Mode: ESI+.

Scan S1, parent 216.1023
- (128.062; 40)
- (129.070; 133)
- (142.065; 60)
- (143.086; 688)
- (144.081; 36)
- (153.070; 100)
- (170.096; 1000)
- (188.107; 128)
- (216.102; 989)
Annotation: Ion C13H14NO2+, likely [M+H]+ of C13H13NO2; structure open. tR 2.5 min.
Assigned peaks: 129.070: C10H9+ | 142.065: C10H8N+ | 143.086: C11H11+ | 153.070: C12H9+ | 170.096: C12H12N+ | 188.107: C12H14NO+ | 216.102: precursor

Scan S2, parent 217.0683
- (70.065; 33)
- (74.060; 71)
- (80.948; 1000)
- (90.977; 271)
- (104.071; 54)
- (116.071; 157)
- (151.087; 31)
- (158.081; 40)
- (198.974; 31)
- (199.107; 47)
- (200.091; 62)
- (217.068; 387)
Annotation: Ion formula probably C7H14NaO6+. The call may need more than this one scan. Much of the strong signal is not assigned to this ion. tR 0.3 min.

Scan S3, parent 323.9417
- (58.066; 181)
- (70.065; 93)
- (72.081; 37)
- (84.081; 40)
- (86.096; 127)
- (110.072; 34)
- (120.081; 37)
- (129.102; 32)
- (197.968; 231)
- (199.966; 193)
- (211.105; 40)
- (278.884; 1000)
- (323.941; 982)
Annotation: Likely inorganic or metal-containing ion. tR 2.2 min.

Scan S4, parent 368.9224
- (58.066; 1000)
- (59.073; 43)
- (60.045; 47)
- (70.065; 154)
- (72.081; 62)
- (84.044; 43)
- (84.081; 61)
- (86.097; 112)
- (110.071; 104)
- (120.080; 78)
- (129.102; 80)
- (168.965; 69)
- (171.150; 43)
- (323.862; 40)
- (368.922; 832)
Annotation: Fragments with one fitting formula: 129.102 C6H13N2O+, 120.080 C8H10N+, 110.071 C5H8N3+, 86.097 C5H12N+, 84.081 C5H10N+, 72.081 C4H10N+, 70.065 C4H8N+. tR 2.2 min.

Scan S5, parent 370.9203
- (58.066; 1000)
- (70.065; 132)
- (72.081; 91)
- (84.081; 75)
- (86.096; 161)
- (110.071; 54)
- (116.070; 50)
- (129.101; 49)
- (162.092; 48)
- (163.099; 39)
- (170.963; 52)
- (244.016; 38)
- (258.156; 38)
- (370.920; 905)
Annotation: Fragments with one fitting formula: 116.070 C5H10NO2+, 110.071 C5H8N3+, 86.096 C5H12N+, 84.081 C5H10N+, 72.081 C4H10N+, 70.065 C4H8N+. tR 2.2 min.

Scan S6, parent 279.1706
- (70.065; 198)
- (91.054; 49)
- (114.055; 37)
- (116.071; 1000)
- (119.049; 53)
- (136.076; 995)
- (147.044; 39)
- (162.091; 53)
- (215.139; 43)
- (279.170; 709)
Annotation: Ion formula probably C15H23N2O3+. Another ion of the same compound would help confirm this. tR 0.6 min.
Assigned peaks: 70.065: C4H8N+ | 91.054: C7H7+ | 116.071: C5H10NO2+ | 119.049: C8H7O+ | 136.076: C8H10NO+ | 162.091: C10H12NO+ | 215.139: C10H19N2O3+ | 279.170: precursor

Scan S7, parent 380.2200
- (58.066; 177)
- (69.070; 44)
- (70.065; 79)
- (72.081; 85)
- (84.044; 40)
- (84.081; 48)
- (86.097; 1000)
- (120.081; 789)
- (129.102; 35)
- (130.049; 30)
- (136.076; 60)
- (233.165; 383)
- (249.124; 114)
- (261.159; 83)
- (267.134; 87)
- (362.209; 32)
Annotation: Fragments with one fitting formula: 136.076 C8H10NO+, 120.081 C8H10N+, 86.097 C5H12N+, 72.081 C4H10N+, 70.065 C4H8N+, 58.066 C3H8N+. tR 2.4 min.

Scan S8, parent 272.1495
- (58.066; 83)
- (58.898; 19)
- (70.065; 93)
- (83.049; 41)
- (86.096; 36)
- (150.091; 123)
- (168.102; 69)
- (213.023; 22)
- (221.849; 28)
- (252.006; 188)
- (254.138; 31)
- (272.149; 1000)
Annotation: Ion C13H22NO5+, likely [M+H]+ of C13H21NO5; structure open. A better scan would help confirm this. tR 2.0 min.
Assigned peaks: 58.066: C3H8N+ | 70.065: C4H8N+ | 83.049: C5H7O+ | 86.096: C5H12N+ | 150.091: C9H12NO+ | 168.102: C9H14NO2+ | 254.138: C13H20NO4+ | 272.149: precursor

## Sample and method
Source given for the study: environmental samples
Acquired on: Q Exactive
Method: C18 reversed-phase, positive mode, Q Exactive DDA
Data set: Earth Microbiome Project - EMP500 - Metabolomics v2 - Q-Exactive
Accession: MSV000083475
